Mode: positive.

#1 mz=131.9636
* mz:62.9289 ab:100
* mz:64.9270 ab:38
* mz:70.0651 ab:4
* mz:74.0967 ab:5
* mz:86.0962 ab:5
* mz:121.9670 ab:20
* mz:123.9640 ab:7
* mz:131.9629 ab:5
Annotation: Likely inorganic or metal-containing ion. Confidence 0.80. Observed at 55.0 min.

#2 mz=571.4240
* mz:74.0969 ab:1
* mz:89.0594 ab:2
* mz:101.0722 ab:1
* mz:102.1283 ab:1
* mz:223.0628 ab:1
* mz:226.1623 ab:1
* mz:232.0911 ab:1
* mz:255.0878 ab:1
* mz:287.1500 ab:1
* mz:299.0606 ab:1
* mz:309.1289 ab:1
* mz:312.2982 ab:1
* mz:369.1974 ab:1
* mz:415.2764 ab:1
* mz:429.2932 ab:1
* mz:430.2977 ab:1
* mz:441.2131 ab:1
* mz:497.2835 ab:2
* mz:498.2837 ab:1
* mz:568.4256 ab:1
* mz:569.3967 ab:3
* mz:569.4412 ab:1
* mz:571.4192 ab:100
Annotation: By mass alone: 102.1283 C6H16N+, 89.0594 C4H9O2+, 74.0969 C4H12N+. Possible markers: 89.0594 (polyethylene glycol unit). Observed at 54.9 min.

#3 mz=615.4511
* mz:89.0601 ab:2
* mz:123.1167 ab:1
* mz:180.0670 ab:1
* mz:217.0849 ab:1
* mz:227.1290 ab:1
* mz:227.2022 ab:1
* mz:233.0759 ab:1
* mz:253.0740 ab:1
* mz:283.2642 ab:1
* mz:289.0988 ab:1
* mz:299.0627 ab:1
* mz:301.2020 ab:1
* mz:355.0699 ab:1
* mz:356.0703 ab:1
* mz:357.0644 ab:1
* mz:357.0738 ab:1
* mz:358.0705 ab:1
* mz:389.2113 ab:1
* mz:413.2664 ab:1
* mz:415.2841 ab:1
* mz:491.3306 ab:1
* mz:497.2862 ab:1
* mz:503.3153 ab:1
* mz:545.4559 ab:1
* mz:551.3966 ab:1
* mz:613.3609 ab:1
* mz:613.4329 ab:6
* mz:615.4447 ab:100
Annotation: By mass alone: 123.1167 C9H15+, 89.0601 C4H9O2+. Possible markers: 89.0601 (polyethylene glycol unit). Observed at 54.9 min.

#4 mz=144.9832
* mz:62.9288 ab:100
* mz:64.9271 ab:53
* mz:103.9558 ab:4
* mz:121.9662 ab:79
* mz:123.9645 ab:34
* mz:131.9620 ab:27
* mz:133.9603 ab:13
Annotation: Likely inorganic or metal-containing ion. Confidence 0.80. Observed at 55.0 min.

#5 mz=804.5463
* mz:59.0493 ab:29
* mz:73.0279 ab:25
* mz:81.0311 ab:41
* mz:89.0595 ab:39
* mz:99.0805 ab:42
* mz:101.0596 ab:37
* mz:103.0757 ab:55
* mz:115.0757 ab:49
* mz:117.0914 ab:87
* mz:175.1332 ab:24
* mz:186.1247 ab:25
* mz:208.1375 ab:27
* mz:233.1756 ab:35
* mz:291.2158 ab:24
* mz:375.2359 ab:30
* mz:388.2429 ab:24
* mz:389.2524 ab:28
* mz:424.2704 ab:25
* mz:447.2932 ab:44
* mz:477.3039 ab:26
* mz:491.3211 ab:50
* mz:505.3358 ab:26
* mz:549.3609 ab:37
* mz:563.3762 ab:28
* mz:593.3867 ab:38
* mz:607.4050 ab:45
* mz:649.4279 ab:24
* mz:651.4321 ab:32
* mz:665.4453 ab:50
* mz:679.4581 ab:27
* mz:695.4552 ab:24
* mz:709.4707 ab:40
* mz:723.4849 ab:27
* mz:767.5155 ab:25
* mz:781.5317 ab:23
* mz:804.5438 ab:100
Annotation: By mass alone: 117.0914 C6H13O2+, 115.0757 C6H11O2+, 103.0757 C5H11O2+, 101.0596 C5H9O2+, 99.0805 C6H11O+, 89.0595 C4H9O2+, 73.0279 C3H5O2+, 59.0493 C3H7O+. Possible markers: 89.0595 (polyethylene glycol unit). Observed at 54.4 min.

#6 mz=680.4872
* mz:439.2040 ab:5 (C26H32O4P+)
* mz:495.2662 ab:55 (C30H40O4P+ loss of C12H27N)
* mz:496.2701 ab:15
* mz:497.2710 ab:3
* mz:551.3299 ab:100 (C34H48O4P+ loss of C8H19N)
* mz:552.3328 ab:36
* mz:553.3358 ab:9
* mz:607.3922 ab:72 (C38H56O4P+ loss of C4H11N)
* mz:608.3952 ab:27
* mz:609.4008 ab:9
* mz:663.4518 ab:20 (C42H64O4P+ loss of NH3)
* mz:664.4586 ab:10
* mz:677.4789 ab:4
* mz:678.4958 ab:6
Annotation: Likely Tris(2,4-di-tert-butylphenyl)phosphate, CC(C)(C)c1ccc(OP(=O)(Oc2ccc(C(C)(C)C)cc2C(C)(C)C)Oc2ccc(C(C)(C)C)cc2C(C)(C)C)c(C(C)(C)C)c1 (C42H63O4P, [M+NH4]+). Confidence 0.79. Observed at 54.6 min.
Candidates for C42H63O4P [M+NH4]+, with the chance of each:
  Tris(2,4-di-tert-butylphenyl)phosphate, CC(C)(C)c1ccc(OP(=O)(Oc2ccc(C(C)(C)C)cc2C(C)(C)C)Oc2ccc(C(C)(C)C)cc2C(C)(C)C)c(C(C)(C)C)c1: 0.79
  none of these: 0.21

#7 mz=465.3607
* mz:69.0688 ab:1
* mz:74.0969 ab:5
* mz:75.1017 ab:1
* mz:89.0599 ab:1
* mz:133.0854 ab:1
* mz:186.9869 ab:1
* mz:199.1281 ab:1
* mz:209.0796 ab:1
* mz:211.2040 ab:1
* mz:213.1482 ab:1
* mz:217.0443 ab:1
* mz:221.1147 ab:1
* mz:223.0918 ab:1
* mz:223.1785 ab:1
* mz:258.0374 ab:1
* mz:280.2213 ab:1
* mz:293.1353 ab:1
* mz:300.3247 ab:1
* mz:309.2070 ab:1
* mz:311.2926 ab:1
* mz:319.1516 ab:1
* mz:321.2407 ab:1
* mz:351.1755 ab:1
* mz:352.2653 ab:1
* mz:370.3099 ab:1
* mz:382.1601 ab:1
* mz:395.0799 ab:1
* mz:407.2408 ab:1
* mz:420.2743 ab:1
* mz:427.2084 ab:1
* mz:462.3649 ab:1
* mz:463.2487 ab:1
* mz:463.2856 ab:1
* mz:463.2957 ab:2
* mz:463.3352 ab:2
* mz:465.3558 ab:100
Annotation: By mass alone: 89.0599 C4H9O2+, 74.0969 C4H12N+. Possible markers: 89.0599 (polyethylene glycol unit). Observed at 54.8 min.

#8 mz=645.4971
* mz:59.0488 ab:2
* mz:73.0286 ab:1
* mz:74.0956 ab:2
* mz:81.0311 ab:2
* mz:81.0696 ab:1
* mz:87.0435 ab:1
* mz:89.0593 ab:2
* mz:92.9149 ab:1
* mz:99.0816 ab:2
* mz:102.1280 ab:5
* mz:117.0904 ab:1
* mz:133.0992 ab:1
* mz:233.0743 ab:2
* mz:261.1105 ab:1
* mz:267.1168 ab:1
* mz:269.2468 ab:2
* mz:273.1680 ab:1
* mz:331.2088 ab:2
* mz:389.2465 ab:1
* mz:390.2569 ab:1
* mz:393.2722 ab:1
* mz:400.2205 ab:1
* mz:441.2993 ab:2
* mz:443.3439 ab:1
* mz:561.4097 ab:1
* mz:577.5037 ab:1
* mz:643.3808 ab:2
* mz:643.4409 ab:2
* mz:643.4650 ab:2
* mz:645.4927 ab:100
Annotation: By mass alone: 102.1280 C6H16N+, 89.0593 C4H9O2+, 81.0696 C6H9+, 73.0286 C3H5O2+, 59.0488 C3H7O+. Possible markers: 89.0593 (polyethylene glycol unit). Observed at 55.0 min.

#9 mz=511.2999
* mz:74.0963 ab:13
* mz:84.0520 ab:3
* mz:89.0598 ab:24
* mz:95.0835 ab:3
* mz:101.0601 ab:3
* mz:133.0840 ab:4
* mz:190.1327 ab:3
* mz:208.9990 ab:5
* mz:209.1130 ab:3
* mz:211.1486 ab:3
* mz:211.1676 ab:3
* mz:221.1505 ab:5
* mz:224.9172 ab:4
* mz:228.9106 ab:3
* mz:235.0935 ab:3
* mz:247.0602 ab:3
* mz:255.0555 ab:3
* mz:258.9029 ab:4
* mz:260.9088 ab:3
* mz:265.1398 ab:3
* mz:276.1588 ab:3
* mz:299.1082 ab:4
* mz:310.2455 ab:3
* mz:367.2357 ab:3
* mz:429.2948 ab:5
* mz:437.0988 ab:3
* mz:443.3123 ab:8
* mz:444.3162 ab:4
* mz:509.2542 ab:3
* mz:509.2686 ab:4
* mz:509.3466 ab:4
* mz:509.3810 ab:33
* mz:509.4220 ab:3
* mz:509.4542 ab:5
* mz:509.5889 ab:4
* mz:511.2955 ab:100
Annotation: By mass alone: 101.0601 C5H9O2+, 89.0598 C4H9O2+, 74.0963 C4H12N+. Possible markers: 89.0598 (polyethylene glycol unit). Observed at 54.4 min.

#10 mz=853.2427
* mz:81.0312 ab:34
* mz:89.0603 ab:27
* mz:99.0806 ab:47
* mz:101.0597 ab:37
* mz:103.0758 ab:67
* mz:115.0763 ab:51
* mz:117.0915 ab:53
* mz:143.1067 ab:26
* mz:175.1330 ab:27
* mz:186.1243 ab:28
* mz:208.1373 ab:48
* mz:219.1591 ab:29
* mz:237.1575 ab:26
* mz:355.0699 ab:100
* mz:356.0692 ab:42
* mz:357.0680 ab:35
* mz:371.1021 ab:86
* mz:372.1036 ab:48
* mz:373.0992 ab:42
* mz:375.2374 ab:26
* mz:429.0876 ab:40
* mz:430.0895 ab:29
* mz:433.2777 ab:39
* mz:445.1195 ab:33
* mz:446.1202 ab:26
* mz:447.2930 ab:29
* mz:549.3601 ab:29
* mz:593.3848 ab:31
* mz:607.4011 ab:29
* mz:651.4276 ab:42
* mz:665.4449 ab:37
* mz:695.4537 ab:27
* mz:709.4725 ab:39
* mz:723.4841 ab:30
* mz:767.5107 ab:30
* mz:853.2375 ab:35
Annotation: By mass alone: 143.1067 C8H15O2+, 117.0915 C6H13O2+, 103.0758 C5H11O2+, 101.0597 C5H9O2+, 99.0806 C6H11O+, 89.0603 C4H9O2+. Possible markers: 89.0603 (polyethylene glycol unit). Observed at 54.6 min.

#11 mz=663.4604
* mz:383.1408 ab:3
* mz:439.2055 ab:17
* mz:495.2667 ab:100 (C30H40O4P+ loss of C12H24)
* mz:496.2700 ab:32
* mz:497.2729 ab:7
* mz:551.3303 ab:67 (C34H48O4P+ loss of C8H16)
* mz:552.3326 ab:23
* mz:553.3391 ab:6
* mz:607.3930 ab:16 (C38H56O4P+ loss of C4H8)
* mz:608.3964 ab:7
* mz:609.3948 ab:3
* mz:661.4877 ab:15
* mz:663.4677 ab:17
Annotation: Likely Tris(2,4-di-tert-butylphenyl)phosphate, CC(C)(C)c1ccc(OP(=O)(Oc2ccc(C(C)(C)C)cc2C(C)(C)C)Oc2ccc(C(C)(C)C)cc2C(C)(C)C)c(C(C)(C)C)c1 (C42H63O4P, [M+H]+). Likely class: Organic phosphoric acids and derivatives. Confidence 0.82. Observed at 54.6 min.
Candidates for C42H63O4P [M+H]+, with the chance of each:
  Tris(2,4-di-tert-butylphenyl)phosphate, CC(C)(C)c1ccc(OP(=O)(Oc2ccc(C(C)(C)C)cc2C(C)(C)C)Oc2ccc(C(C)(C)C)cc2C(C)(C)C)c(C(C)(C)C)c1: 0.82
  none of these: 0.18

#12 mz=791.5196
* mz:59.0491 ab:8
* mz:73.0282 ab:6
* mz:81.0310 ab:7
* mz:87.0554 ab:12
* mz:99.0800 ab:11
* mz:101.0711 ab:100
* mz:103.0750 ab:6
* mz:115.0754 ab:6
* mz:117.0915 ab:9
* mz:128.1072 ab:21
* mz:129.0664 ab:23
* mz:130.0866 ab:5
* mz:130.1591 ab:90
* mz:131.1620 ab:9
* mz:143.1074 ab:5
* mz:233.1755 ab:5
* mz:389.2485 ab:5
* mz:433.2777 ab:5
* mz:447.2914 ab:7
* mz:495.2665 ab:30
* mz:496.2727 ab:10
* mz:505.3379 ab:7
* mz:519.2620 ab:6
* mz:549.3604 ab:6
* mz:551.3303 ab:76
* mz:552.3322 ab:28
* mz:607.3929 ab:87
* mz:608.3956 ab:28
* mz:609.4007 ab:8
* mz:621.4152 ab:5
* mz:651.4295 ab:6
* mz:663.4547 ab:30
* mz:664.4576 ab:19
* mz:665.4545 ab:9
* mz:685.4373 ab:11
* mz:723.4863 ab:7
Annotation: By mass alone: 143.1074 C8H15O2+, 130.1591 C8H20N+, 130.0866 C6H12NO2+, 129.0664 C5H9N2O2+, 128.1072 C7H14NO+, 117.0915 C6H13O2+, 115.0754 C6H11O2+, 101.0711 C4H9N2O+, 87.0554 C3H7N2O+, 73.0282 C3H5O2+, 59.0491 C3H7O+. Observed at 54.6 min.

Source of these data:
Instrument: maXis
Preparation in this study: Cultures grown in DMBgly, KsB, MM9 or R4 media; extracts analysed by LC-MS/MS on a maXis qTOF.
Medium: MM9
Run type: medium control
Study: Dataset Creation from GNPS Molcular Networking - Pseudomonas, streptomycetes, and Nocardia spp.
